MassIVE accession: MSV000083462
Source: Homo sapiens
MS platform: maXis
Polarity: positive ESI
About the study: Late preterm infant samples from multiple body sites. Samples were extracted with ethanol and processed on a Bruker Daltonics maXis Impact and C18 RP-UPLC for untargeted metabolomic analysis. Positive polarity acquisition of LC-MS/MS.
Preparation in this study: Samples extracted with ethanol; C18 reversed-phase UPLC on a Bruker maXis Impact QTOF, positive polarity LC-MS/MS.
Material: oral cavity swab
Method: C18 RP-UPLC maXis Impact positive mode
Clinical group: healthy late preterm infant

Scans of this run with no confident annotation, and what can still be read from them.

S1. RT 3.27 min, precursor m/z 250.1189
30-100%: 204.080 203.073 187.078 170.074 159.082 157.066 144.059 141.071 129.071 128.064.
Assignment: Ion formula C14H17O4+; adduct and structure open. What was isolated is the M+1 isotope of that ion.

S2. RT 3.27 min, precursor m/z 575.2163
30-100%: 575.217 [C27H36NaO12+ precursor]. 5-30%: 495.158 365.139 337.109 249.115 [C14H17O4+]. 0-5%: 417.160 [C22H25O8+] 261.114 [C15H17O4+] 251.121 250.119 167.072 [C9H11O3+].
Assignment: [M+Na]+ of C27H36O12; probably Lyoniside, COc1cc(C2c3c(cc(OC)c(O)c3OC)CC(CO)C2COC2OCC(O)C(O)C2O)cc(OC)c1O or a near isomer.
Structure candidates for C27H36O12 [M+Na]+, most likely first: Lyoniside, COc1cc(C2c3c(cc(OC)c(O)c3OC)CC(CO)C2COC2OCC(O)C(O)C2O)cc(OC)c1O 0.42 | none of these 0.58

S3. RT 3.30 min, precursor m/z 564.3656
30-100%: 177.114 [C8H17O4+] 133.088 [C6H13O3+] 89.061 [C4H9O2+]. 5-30%: 564.367 548.344 547.340 [C24H51O13+] 337.110 221.142 134.091 131.072 [C6H11O3+].
Assignment: Tentatively dodecaethylene glycol, OCCOCCOCCOCCOCCOCCOCCOCCOCCOCCOCCOCCO or a related isomer (C24H50O13, [M+NH4]+). This scan alone may not settle the call.
Structure candidates for C24H50O13 [M+NH4]+, most likely first: dodecaethylene glycol, OCCOCCOCCOCCOCCOCCOCCOCCOCCOCCOCCOCCO 0.38 | none of these 0.62

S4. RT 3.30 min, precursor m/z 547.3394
30-100%: 337.110 177.114 [C8H17O4+ (piece *CCOCCOCCOCCO)] 133.088 [C6H13O3+ (piece *CCOCCOCCO)] 89.061 [C4H9O2+ (piece *CCOCCO)]. 5-30%: 338.112 285.135 [C14H21O6+] 233.082 [C13H13O4+] 134.092 87.046 [C4H7O2+]. 0-5%: 90.066.
Assignment: Likely dodecaethylene glycol, OCCOCCOCCOCCOCCOCCOCCOCCOCCOCCOCCOCCO (C24H50O13, [M+H]+). Class: Organooxygen compounds.
Structure candidates for C24H50O13 [M+H]+, most likely first: dodecaethylene glycol, OCCOCCOCCOCCOCCOCCOCCOCCOCCOCCOCCOCCO 0.77 | none of these 0.23

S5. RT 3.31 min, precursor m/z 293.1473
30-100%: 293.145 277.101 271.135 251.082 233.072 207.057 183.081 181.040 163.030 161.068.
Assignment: Reads as calcium adduct ion (CaC15H25O3+).

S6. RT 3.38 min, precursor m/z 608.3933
30-100%: 177.115 133.088 [C6H13O3+] 89.061 [C4H9O2+]. 5-30%: 608.392 [C26H58NO14+ precursor] 592.369 591.366 [C26H55O14+] 267.160 [C15H23O4+] 221.142 134.091 87.045 [C4H7O2+].
Assignment: Best ion formula, uncertain: C26H58NO14+. This scan alone may not settle the call.

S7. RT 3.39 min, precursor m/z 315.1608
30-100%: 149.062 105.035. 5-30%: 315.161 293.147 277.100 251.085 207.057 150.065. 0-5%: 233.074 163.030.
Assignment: Best ion formula, uncertain: C19H23O4+. Much of the strong signal is not assigned to this ion.

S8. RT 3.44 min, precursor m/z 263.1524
30-100%: 189.115 125.098 [C8H13O+] 107.087 [C8H11+] 97.103 [C7H13+] 83.087 [C6H11+]. 5-30%: 227.131 171.104 [C9H15O3+] 135.083 81.072 [C6H9+] 79.057.
Assignment: Likely the lipid MG 9:1;O2 (C12H22O6, [M+H]+).

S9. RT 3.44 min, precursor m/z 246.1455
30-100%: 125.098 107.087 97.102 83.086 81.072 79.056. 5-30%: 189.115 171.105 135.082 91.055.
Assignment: Formula candidates: C10H20N3O4+ (score 0.21, explains 76%). By mass alone: 125.098 C8H13O+, 107.087 C8H11+, 97.102 C7H13+, 83.086 C6H11+, 81.072 C6H9+, 79.056 C6H7+.

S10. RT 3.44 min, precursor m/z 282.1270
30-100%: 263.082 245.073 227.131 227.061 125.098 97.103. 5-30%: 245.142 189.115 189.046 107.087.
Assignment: By mass alone: 107.087 C8H11+, 97.103 C7H13+.

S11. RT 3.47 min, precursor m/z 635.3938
30-100%: 177.114 [C8H17O4+ (piece *CCOCCOCCOCCO)] 133.088 [C6H13O3+ (piece *CCOCCOCCO)] 89.061 [C4H9O2+ (piece *CCOCCO)]. 5-30%: 337.112 [C13H21O10+] 323.152 [C17H23O6+] 321.135 [C17H21O6+] 307.156 [C17H23O5+] 291.126 [C16H19O5+] 134.093 87.046 [C4H7O2+].
Assignment: Likely HO-PEG14-OH, OCCOCCOCCOCCOCCOCCOCCOCCOCCOCCOCCOCCOCCOCCO (C28H58O15, [M+H]+). Class: Organooxygen compounds.
Structure candidates for C28H58O15 [M+H]+, most likely first: HO-PEG14-OH, OCCOCCOCCOCCOCCOCCOCCOCCOCCOCCOCCOCCOCCOCCO 0.79 | none of these 0.21

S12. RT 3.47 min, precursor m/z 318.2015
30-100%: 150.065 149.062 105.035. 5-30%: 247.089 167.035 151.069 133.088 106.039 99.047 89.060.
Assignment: By mass alone: 89.060 C4H9O2+. Possible markers: 89.060 (polyethylene glycol unit).

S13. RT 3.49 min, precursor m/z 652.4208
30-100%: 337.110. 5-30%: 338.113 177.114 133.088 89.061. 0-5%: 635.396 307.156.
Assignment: Formula candidates: C32H63NO10P+ (score 0.25, explains 100%). By mass alone: 89.061 C4H9O2+.

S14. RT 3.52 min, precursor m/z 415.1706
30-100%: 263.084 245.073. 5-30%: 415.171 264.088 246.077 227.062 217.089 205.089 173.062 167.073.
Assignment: Formula candidates: C22H27N2O4S+ (score 0.20, explains 100%).

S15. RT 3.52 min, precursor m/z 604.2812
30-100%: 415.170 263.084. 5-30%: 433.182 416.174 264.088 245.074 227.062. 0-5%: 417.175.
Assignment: Ion C30H39N5NaO7+, likely [M+Na]+ of C30H39N5O7; structure open. Another ion of the same compound would help confirm this.

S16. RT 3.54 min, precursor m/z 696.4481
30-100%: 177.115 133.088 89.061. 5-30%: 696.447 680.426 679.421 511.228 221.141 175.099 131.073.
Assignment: Formula candidates: C36H62N3O10+ (score 0.09, explains 97%). Mass differences fit NH3 to 679.421. By mass alone: 89.061 C4H9O2+. Possible markers: 89.061 (polyethylene glycol unit).

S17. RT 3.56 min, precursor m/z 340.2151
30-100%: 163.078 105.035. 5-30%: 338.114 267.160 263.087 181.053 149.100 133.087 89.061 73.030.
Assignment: Formula candidates: C15H34NO5S+ (score 0.09, explains 73%). By mass alone: 89.061 C4H9O2+, 73.030 C3H5O2+. Possible markers: 89.061 (polyethylene glycol unit).

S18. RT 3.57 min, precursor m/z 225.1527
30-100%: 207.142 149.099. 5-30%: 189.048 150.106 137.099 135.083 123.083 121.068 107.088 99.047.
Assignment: Mass differences fit H2O to 207.142. By mass alone: 123.083 C8H11O+, 107.088 C8H11+.

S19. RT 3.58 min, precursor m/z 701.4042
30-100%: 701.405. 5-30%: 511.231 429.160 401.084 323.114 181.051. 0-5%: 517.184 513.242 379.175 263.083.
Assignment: Formula candidates: C45H51F2N4O+ (score 0.54, explains 100%); C42H52F3N4O2+ (score 0.37, explains 100%). If right, neutral C45H50F2N4O, [M+H]+. If C45H51F2N4O+: assigned ions: 517.184 C32H23F2N4O+, 379.175 C22H21F2N4+, 323.114 C18H13F2N4+.

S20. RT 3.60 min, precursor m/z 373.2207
30-100%: 177.115 133.088 [C6H13O3+] 89.061 [C4H9O2+]. 5-30%: 211.174 193.161 [C13H21O+] 149.062 137.098 [C9H13O+] 135.119 [C10H15+] 109.104 73.030 [C3H5O2+].
Assignment: Tentatively CC1=C(CCC(C)OC2OC(CO)C(O)C(O)C2O)C(C)(C)CC(=O)C1 or a related isomer (C19H32O7, [M+H]+). Class: Fatty Acyls. This scan alone may not settle the call.
Structure candidates for C19H32O7 [M+H]+, most likely first: CC1=C(CCC(C)OC2OC(CO)C(O)C(O)C2O)C(C)(C)CC(=O)C1 0.50 | none of these 0.50

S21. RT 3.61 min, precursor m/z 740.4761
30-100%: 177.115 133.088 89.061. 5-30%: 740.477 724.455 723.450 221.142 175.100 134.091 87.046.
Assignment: Mass differences fit NH3 to 723.450. By mass alone: 89.061 C4H9O2+, 87.046 C4H7O2+. Possible markers: 89.061 (polyethylene glycol unit).

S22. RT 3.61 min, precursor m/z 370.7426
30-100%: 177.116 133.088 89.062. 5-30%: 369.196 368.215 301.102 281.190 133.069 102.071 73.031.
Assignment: By mass alone: 89.062 C4H9O2+. Possible markers: 89.062 (polyethylene glycol unit).

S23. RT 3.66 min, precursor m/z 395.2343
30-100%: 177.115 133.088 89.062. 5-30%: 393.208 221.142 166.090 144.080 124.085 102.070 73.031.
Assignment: By mass alone: 89.062 C4H9O2+. Possible markers: 89.062 (polyethylene glycol unit).

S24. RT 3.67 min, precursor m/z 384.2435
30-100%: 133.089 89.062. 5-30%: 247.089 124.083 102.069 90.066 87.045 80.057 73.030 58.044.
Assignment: By mass alone: 89.062 C4H9O2+, 87.045 C4H7O2+. Possible markers: 89.062 (polyethylene glycol unit).

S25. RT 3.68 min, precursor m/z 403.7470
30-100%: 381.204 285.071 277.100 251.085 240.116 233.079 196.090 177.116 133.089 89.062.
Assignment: By mass alone: 89.062 C4H9O2+. Possible markers: 89.062 (polyethylene glycol unit).

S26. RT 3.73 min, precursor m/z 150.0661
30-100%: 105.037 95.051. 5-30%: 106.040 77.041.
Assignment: Ion C7H8N3O+, likely [M+H]+ of C7H7N3O; structure open. Much of the strong signal is not assigned to this ion.

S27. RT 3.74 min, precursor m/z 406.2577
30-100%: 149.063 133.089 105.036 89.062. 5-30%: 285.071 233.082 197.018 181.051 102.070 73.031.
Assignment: Best ion formula, uncertain: C23H36NO5+. Much of the strong signal is not assigned to this ion.

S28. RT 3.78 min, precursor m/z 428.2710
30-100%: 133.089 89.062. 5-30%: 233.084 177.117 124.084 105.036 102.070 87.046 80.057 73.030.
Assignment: By mass alone: 89.062 C4H9O2+, 87.046 C4H7O2+. Possible markers: 89.062 (polyethylene glycol unit).

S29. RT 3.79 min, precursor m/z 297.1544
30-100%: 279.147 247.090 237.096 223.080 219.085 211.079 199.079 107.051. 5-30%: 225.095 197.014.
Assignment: Reads as metal adduct ion.

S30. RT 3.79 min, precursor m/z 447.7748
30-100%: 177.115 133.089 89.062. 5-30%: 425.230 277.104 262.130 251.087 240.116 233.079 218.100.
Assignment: Not annotated.

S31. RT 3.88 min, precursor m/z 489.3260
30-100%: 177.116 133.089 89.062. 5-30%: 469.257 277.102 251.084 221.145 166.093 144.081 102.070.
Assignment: By mass alone: 89.062 C4H9O2+. Possible markers: 89.062 (polyethylene glycol unit).

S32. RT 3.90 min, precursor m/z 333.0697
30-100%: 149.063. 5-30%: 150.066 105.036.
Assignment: Formula candidates: C16H14FN2O3S+ (score 0.09, explains 100%).

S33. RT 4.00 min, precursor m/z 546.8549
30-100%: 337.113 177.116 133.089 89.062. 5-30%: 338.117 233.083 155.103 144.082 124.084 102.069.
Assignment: By mass alone: 144.082 C10H10N+.

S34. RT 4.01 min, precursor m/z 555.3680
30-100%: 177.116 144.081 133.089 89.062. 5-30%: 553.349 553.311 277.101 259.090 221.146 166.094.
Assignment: By mass alone: 89.062 C4H9O2+. Possible markers: 89.062 (polyethylene glycol unit).
